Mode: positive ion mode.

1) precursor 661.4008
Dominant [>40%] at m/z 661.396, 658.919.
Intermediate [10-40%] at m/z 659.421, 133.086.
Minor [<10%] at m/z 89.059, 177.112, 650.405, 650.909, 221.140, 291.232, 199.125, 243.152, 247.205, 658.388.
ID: Best ion formula, uncertain: C30H61O15+. Observed at 6.2 min.

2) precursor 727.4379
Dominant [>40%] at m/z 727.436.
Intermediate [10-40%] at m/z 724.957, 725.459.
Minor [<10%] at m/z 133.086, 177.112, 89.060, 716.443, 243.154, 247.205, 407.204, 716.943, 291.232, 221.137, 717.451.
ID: Fragments with one fitting formula: 133.086 C6H13O3+, 89.060 C4H9O2+. Observed at 6.1 min.

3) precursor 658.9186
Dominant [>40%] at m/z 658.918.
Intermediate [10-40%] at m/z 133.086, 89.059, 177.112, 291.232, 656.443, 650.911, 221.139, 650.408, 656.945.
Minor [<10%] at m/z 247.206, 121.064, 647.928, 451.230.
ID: Fragments with one fitting formula: 89.059 C4H9O2+. Observed at 6.2 min.

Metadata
Sample origin: Homo sapiens
Instrument: maXis
Preparation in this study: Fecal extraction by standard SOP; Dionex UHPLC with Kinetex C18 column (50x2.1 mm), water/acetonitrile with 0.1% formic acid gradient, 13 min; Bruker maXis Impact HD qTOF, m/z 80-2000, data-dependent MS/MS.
Material: feces
Study: Danone fermentation study
Keywords: fecal, fermentation, fermented foods
Accession: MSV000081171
